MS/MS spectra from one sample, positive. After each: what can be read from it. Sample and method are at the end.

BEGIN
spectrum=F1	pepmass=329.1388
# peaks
105.033|23.1 = C7H5O+
119.048|28.3 = C8H7O+
149.059|100.0 = C9H9O2+
150.062|5.1
163.076|31.9 = C10H11O2+
164.080|4.1
311.190|2.1
END
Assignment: Tentatively 2-(2-benzoyloxyethoxy)ethyl 4-methylbenzoate, Cc1ccc(C(=O)OCCOCCOC(=O)c2ccccc2)cc1 (C19H20O5, [M+H]+). RT 383 s.
Candidates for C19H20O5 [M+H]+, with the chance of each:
  2-(2-benzoyloxyethoxy)ethyl 4-methylbenzoate, Cc1ccc(C(=O)OCCOCCOC(=O)c2ccccc2)cc1: 61%
  none of these: 39%

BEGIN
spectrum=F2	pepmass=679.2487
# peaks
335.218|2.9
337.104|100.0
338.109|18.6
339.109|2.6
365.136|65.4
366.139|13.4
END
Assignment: Ion formula probably C38H40NaO10+. This ion alone may not settle the call. RT 392 s.

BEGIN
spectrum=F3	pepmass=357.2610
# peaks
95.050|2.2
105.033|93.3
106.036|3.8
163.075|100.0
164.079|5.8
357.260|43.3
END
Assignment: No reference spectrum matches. Tentative formulas, best first: C20H37O5+ 0.25. RT 395 s.

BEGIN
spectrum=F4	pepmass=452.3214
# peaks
89.058|19.4 = C4H9O2+
101.096|13.6 = C6H13O+
105.033|10.7 = C7H5O+
111.043|12.6 = C6H7O2+
145.123|20.8 = C8H17O2+
149.060|27.3 = C9H9O2+
155.070|100.0 = C8H11O3+
157.080|11.8
163.076|11.6 = C10H11O2+
163.133|43.5 = C8H19O3+
173.084|19.9
197.012|14.3
215.022|11.7
217.106|10.6 = C10H17O5+
255.160|12.7
317.195|13.2
331.153|49.8
332.155|14.6
449.285|17.2
450.295|9.6
END
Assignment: Tentatively Bis[2-(2-butoxyethoxy)ethyl] hexandioate, CCCCOCCOCCOC(=O)CCCCC(=O)OCCOCCOCCCC (C22H42O8, [M+NH4]+). RT 401 s.
Candidates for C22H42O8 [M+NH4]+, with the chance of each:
  Bis[2-(2-butoxyethoxy)ethyl] hexandioate, CCCCOCCOCCOC(=O)CCCCC(=O)OCCOCCOCCCC: 52%
  bis[2-[2-(2-methylpropoxy)ethoxy]ethyl] hexanedioate, CC(C)COCCOCCOC(=O)CCCCC(=O)OCCOCCOCC(C)C: 7%
  bis[2-(2-butoxyethoxy)ethyl] 3-methylpentanedioate, CCCCOCCOCCOC(=O)CC(C)CC(=O)OCCOCCOCCCC: 5%
  bis[2-(2-butoxyethoxy)ethyl] 2-propylpropanedioate, CCCCOCCOCCOC(=O)C(CCC)C(=O)OCCOCCOCCCC: 3%
  none of these: 33%

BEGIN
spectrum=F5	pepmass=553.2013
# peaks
105.033|13.2
106.036|2.5
133.082|2.5
149.059|100.0
150.063|10.5
163.073|5.2 = C8H12NaO2+
193.084|7.8
333.095|14.7
334.096|2.7
362.131|2.1
431.166|12.7
432.170|3.3
553.202|76.5 = C28H34NaO10+ precursor
END
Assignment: Ion C28H34NaO10+, likely [M+Na]+ of C28H34O10; structure open. RT 408 s.
Candidates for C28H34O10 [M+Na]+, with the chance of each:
  bis[2-(2-benzoyloxyethoxy)ethyl] hexanedioate, O=C(CCCCC(=O)OCCOCCOC(=O)c1ccccc1)OCCOCCOC(=O)c1ccccc1: 30%
  none of these: 70%

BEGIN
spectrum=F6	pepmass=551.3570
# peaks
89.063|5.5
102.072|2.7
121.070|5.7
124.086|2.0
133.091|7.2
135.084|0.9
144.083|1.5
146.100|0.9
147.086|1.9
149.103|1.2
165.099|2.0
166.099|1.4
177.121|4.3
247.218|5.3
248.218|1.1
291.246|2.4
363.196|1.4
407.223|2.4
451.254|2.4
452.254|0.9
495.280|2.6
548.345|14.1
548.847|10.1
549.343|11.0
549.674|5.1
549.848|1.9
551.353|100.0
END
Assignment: Ion formula probably C29H52NaO8+. This ion alone may not settle the call. RT 420 s.

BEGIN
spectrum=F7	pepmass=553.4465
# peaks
71.087|7.5 = C5H11+
73.031|2.6
85.104|7.1
87.045|5.4 = C4H7O2+
89.062|48.9
90.066|3.6
97.102|4.3 = C7H13+
99.119|5.0
113.134|3.9
117.094|4.8
127.154|4.6
133.090|84.0
134.098|2.7
135.087|2.7
144.081|5.2 = C10H10N+
166.094|4.4
175.099|2.6
177.117|39.5
221.147|6.2
271.271|3.2
283.188|2.9
296.198|2.5
318.217|2.7
327.211|4.4 = C13H31N2O7+
371.237|9.1 = C15H35N2O8+
480.247|2.5
539.419|3.9
550.663|2.7
551.372|100.0
553.439|4.5 = C28H61N2O8+ precursor
END
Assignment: Ion formula probably C28H61N2O8+. This ion alone may not settle the call. RT 438 s.

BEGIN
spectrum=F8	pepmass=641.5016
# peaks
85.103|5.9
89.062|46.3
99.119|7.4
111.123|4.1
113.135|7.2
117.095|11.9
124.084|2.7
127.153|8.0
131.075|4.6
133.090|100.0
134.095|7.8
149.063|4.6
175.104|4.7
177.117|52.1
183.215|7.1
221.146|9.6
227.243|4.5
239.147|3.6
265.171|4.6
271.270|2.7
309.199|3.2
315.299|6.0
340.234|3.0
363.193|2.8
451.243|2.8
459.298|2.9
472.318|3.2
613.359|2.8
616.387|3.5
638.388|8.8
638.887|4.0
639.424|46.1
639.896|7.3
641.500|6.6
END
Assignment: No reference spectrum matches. Formula: undetermined. Fragments with one fitting formula: 99.119 C7H15+, 89.062 C4H9O2+, 85.103 C6H13+. Often a marker: 89.062 (polyethylene glycol unit); isomers are possible. RT 439 s.

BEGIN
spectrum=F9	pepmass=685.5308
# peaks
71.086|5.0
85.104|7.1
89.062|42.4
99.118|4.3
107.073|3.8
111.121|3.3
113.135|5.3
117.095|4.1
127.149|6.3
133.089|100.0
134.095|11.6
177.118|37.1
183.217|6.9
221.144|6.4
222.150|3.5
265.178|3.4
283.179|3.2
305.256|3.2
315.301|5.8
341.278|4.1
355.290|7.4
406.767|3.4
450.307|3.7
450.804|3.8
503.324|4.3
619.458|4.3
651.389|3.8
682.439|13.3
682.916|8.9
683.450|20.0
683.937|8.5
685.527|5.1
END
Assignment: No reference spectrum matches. Formula: undetermined. Fragments with one fitting formula: 127.149 C9H19+, 89.062 C4H9O2+, 71.086 C5H11+. Often a marker: 89.062 (polyethylene glycol unit); isomers are possible. RT 440 s.

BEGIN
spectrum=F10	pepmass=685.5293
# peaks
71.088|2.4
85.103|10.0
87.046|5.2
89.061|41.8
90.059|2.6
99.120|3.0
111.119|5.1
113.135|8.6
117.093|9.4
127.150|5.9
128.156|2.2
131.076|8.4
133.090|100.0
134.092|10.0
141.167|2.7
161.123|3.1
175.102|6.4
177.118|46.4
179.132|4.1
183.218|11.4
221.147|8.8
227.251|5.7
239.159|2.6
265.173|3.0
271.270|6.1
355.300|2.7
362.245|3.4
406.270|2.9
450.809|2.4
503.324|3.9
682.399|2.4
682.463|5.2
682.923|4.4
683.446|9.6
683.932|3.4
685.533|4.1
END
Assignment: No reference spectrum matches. Formula: undetermined. Fragments with one fitting formula: 117.093 C6H13O2+, 89.061 C4H9O2+, 87.046 C4H7O2+, 85.103 C6H13+. Often a marker: 89.061 (polyethylene glycol unit); isomers are possible. RT 443 s.

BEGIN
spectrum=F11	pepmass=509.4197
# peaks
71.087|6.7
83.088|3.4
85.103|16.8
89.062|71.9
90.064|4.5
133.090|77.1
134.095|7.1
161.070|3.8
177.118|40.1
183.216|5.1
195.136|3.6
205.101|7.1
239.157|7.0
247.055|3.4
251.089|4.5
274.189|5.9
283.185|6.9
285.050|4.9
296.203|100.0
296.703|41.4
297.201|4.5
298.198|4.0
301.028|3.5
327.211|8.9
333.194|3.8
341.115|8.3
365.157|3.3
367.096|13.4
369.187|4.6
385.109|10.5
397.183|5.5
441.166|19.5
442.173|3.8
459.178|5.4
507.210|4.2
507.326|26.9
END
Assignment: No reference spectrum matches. Formula: undetermined. Fragments with one fitting formula: 89.062 C4H9O2+, 85.103 C6H13+, 71.087 C5H11+. Often a marker: 89.062 (polyethylene glycol unit); isomers are possible. RT 448 s.

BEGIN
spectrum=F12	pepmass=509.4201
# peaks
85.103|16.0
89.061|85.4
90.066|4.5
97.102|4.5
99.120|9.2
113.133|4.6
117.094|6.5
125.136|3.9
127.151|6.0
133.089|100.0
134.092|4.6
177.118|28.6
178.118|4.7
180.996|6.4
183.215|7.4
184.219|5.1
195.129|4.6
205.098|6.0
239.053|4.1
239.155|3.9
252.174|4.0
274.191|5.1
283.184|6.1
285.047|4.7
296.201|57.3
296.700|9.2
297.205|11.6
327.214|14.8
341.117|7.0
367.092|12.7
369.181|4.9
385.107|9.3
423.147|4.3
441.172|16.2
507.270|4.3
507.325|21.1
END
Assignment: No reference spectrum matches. Formula: undetermined. Fragments with one fitting formula: 89.061 C4H9O2+, 85.103 C6H13+. Often a marker: 89.061 (polyethylene glycol unit); isomers are possible. RT 449 s.

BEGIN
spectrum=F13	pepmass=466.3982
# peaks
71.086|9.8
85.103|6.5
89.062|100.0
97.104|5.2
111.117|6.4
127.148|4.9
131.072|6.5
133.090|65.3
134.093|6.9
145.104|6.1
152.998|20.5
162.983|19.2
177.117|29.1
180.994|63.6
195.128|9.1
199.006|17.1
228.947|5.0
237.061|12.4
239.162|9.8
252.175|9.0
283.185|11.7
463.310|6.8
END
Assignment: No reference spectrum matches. Formula: undetermined. Fragments with one fitting formula: 111.117 C8H15+, 85.103 C6H13+, 71.086 C5H11+. RT 451 s.

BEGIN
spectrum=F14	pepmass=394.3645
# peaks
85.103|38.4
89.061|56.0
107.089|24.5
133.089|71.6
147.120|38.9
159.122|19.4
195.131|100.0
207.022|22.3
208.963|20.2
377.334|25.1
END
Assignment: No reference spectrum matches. Formula: undetermined. Fragments with one fitting formula: 89.061 C4H9O2+, 85.103 C6H13+. Often a marker: 89.061 (polyethylene glycol unit); isomers are possible. RT 453 s.

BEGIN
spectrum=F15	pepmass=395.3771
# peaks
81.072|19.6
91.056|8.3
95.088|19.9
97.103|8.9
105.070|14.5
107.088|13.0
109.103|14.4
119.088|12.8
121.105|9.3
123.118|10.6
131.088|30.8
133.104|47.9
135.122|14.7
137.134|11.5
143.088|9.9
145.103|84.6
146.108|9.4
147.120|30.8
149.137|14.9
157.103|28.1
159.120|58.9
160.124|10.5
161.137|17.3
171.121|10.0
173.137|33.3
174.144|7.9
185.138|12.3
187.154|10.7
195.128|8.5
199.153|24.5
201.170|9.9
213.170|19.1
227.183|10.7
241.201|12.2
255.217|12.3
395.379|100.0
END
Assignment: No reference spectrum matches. Formula: undetermined. Fragments with one fitting formula: 137.134 C10H17+, 123.118 C9H15+, 109.103 C8H13+, 97.103 C7H13+, 81.072 C6H9+. RT 465 s.

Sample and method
Organism: Homo sapiens
Acquired on: maXis
Preparation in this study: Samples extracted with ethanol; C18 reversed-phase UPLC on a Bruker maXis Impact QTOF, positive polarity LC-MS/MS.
Method: C18 RP-UPLC maXis Impact positive mode
Clinical group: healthy late preterm infant
Material: skin swab
Tags: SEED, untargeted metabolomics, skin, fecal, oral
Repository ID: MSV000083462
